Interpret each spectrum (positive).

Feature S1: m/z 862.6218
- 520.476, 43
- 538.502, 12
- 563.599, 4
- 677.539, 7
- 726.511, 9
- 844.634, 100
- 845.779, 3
Best ion formula, uncertain: C46H88NO13+. A better scan would help confirm this. Some main peaks are unassigned, so the spectrum may be mixed. Retention time: 2002 s.

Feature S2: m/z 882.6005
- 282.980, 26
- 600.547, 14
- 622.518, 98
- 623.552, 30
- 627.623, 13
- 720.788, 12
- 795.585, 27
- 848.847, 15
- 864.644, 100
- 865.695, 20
Best ion formula, uncertain: C45H89NO13P+. This ion alone may not settle the call. Retention time: 1948 s.
Annotated peaks: 623.552 C39H76O3P+ | 622.518 C34H73NO6P+ | 600.547 C36H75NO3P+

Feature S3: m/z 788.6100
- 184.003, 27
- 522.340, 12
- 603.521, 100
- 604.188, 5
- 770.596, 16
A weak lead: PC 36:1, C44H86NO8P, [M+H]+. A better scan would help confirm this. Retention time: 1923 s.

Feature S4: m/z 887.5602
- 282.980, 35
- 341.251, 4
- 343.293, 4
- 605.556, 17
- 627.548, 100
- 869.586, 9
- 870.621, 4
Likely formula C45H85O13P ([M+Na]+, ion C45H85NaO13P+). A better scan would help confirm this. Retention time: 1934 s.

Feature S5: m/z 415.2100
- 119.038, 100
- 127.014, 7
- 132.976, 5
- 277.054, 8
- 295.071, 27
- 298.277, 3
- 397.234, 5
Best ion formula, uncertain: C24H31O6+. A better scan would help confirm this. Some main peaks are unassigned, so the spectrum may be mixed. Retention time: 1931 s.

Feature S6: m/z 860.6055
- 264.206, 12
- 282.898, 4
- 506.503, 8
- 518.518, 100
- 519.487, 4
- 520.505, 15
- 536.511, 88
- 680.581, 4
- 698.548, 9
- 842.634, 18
Best ion formula, uncertain: C46H86NO13+. A better scan would help confirm this. Retention time: 1934 s.

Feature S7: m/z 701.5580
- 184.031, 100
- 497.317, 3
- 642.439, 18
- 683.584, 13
Likely formula C39H77N2O6P ([M+H]+, ion C39H78N2O6P+). A better scan would help confirm this. Retention time: 1951 s.

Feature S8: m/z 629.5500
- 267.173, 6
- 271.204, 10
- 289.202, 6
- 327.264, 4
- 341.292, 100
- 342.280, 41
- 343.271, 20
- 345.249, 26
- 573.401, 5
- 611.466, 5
Best ion formula, uncertain: C41H73O4+. A better scan would help confirm this. Some main peaks are unassigned, so the spectrum may be mixed. Retention time: 1957 s.

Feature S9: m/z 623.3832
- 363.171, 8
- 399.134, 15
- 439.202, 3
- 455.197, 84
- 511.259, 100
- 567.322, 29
Mass differences fit C4H8 to 567.322. Candidate ion formulas, none certain: C38H56O5P+ (100% of fragment height). Retention time: 1970 s.

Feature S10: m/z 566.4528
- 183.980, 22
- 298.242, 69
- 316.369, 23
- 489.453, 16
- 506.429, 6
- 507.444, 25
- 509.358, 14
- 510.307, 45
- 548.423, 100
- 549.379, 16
Ion formula C30H65NO6P+; adduct and structure open. A better scan would help confirm this. Retention time: 1914 s.

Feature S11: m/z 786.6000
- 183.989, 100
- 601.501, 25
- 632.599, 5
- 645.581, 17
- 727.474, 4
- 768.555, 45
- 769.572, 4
Best ion formula, uncertain: C44H85NO8P+. Retention time: 2008 s.

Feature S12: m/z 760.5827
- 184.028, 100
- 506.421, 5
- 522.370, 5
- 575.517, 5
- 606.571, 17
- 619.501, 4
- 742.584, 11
A weak lead: PA 39:2, C42H79O8P, [M+NH4]+. A better scan would help confirm this. Retention time: 2005 s.
Annotated peaks: 506.421 C31H56NO4+ | 184.028 C8H9O3P+•

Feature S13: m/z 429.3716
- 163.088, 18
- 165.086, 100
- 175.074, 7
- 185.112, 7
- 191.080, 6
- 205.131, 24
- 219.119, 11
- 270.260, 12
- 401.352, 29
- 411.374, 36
Best ion formula, uncertain: C29H49O2+. Some main peaks are unassigned, so the spectrum may be mixed. Retention time: 1950 s.

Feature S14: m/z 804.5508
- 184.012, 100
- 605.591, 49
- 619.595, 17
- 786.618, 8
A weak lead: PC 38:7, C46H78NO8P, [M+H]+. A better scan would help confirm this. Retention time: 2004 s.
Annotated peaks: 605.591 C43H75N+•

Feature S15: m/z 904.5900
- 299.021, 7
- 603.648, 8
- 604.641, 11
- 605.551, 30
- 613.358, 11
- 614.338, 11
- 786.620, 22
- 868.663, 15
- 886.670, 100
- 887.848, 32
Best ion formula, uncertain: C47H87NO13P+. A better scan would help confirm this. Some main peaks are unassigned, so the spectrum may be mixed. Retention time: 1908 s.

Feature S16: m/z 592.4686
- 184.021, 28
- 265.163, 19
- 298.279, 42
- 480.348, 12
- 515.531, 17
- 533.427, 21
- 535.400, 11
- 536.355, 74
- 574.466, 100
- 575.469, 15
Ion formula C32H67NO6P+; adduct and structure open. A better scan would help confirm this. Retention time: 1887 s.

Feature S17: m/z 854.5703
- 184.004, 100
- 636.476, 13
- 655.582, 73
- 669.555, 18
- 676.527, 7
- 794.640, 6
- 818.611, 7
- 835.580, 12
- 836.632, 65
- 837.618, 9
Best ion formula, uncertain: C50H81NO8P+. A better scan would help confirm this. Retention time: 1912 s.

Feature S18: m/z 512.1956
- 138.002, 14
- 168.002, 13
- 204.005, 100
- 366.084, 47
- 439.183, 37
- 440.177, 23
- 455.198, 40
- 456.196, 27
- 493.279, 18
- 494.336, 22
Ion formula C20H34NO14+; adduct and structure open. A better scan would help confirm this. Retention time: 1953 s.

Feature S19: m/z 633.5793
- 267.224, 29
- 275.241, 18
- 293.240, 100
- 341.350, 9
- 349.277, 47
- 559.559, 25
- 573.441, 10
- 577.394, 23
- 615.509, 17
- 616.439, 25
Best ion formula, uncertain: C41H77O4+. A better scan would help confirm this. Retention time: 1904 s.

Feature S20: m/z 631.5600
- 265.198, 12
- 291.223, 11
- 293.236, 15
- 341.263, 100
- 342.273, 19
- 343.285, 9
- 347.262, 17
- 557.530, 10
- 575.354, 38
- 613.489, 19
Ion formula C41H75O4+; adduct and structure open. A better scan would help confirm this. Some main peaks are unassigned, so the spectrum may be mixed. Retention time: 1892 s.

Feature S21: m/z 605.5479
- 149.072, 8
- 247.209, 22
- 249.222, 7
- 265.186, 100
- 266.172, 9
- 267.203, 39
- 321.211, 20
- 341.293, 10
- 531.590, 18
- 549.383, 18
Ion formula C39H73O4+; adduct and structure open. A better scan would help confirm this. Retention time: 1938 s.

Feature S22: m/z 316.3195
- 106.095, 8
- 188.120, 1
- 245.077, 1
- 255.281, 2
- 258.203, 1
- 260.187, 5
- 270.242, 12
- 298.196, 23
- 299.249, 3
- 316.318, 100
Best ion formula, uncertain: C19H42NO2+. A better scan would help confirm this. Retention time: 1958 s.

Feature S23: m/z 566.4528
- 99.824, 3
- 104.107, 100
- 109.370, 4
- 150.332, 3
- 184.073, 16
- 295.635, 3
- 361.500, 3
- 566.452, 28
Likely formula C30H64NO6P ([M+H]+, ion C30H65NO6P+). Retention time: 1914 s.
Annotated peaks: 566.452 C30H65NO6P+ (precursor) | 184.073 C5H15NO4P+ | 104.107 C5H14NO+

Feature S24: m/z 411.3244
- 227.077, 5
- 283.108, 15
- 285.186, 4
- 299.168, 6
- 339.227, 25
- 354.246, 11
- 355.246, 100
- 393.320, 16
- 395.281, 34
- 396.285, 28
Best ion formula, uncertain: C28H43O2+. A better scan would help confirm this. Some main peaks are unassigned, so the spectrum may be mixed. Retention time: 1901 s.

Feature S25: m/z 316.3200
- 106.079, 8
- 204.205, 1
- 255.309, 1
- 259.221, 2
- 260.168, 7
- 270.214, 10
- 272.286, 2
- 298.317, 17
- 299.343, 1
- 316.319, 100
Best ion formula, uncertain: C19H42NO2+. Retention time: 1880 s.

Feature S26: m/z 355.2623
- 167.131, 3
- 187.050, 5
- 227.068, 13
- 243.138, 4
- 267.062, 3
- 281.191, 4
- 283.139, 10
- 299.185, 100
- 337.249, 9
Best ion formula, uncertain: C24H35O2+. A better scan would help confirm this. Some main peaks are unassigned, so the spectrum may be mixed. Retention time: 1898 s.

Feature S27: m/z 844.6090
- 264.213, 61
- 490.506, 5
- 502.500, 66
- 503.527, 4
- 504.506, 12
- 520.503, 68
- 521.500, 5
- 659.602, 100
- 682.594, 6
Likely the lipid Hex2Cer 34:1;O2 (C46H87NO13, [M+H-H2O]+). A better scan would help confirm this. Retention time: 2007 s.
Annotated peaks: 682.594 C41H80NO6+ | 502.500 C34H64NO+

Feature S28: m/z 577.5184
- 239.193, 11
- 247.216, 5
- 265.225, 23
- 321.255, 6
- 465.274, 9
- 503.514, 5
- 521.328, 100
Best ion formula, uncertain: C37H69O4+. A better scan would help confirm this. Some main peaks are unassigned, so the spectrum may be mixed. Retention time: 1989 s.

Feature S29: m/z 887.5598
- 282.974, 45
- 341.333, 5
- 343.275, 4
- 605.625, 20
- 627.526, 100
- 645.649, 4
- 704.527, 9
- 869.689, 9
Best ion formula, uncertain: C47H84O13P+. Retention time: 1994 s.
Annotated peaks: 605.625 C41H81O2+

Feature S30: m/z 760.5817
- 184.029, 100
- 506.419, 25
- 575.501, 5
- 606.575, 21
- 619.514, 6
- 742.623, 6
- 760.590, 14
Best ion formula, uncertain: C42H83NO8P+. A better scan would help confirm this. Retention time: 1943 s.

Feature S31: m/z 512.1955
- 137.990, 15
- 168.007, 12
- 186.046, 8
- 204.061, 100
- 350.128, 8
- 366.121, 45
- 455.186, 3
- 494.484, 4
[M+H-H2O]+ of C20H35NO15; a weak lead is globo-H, CC(=O)NC1C(O)OC(CO)C(O)C1OC1OC(CO)C(O)C(O)C1OC1OC(C)C(O)C(O)C1O or something close to it. Likely class: Organooxygen compounds. A better scan would help confirm this. Retention time: 2011 s.
Ranked candidates for C20H35NO15 [M+H-H2O]+: globo-H, CC(=O)NC1C(O)OC(CO)C(O)C1OC1OC(CO)C(O)C(O)C1OC1OC(C)C(O)C(O)C1O 28% | Glycan Le-X Trisaccharide, CC(=O)NC1C(O)OC(CO)C(OC2OC(CO)C(O)C(O)C2O)C1OC1OC(C)C(O)C(O)C1O 7% | Glycan Le-A Trisaccharide, CC(=O)NC1C(O)OC(CO)C(OC2OC(C)C(O)C(O)C2O)C1OC1OC(CO)C(O)C(O)C1O 5% | other 60%
Annotated peaks: 350.128 C10H24NO12+

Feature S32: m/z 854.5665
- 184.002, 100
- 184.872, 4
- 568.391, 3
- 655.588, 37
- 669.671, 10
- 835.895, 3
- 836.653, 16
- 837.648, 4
A weak lead: PC 42:10, C50H80NO8P, [M+H]+. Retention time: 1973 s.

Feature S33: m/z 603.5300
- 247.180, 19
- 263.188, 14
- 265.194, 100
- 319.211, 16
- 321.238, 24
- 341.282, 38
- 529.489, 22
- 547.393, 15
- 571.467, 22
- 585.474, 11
Best ion formula, uncertain: C39H71O4+. A better scan would help confirm this. Retention time: 1945 s.

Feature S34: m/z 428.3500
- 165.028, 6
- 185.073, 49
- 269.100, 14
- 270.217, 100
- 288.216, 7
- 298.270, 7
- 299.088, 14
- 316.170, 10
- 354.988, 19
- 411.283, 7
Best ion formula, uncertain: C28H46NO2+. A better scan would help confirm this. Some main peaks are unassigned, so the spectrum may be mixed. Retention time: 1955 s.

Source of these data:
Source: Homo sapiens
Mass spectrometer: LTQ Orbitrap Velos
Preparation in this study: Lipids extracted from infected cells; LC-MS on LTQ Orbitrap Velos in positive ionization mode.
Sample: method: lipidomics, positive ionization, LTQ Orbitrap Velos; time: 72 h post-infection; treatment: icSARS-CoV infection; strain: 2B4; dose: MOI 5; material: cells
Study: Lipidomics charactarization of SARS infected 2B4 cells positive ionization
Keywords: proteomics
Accession: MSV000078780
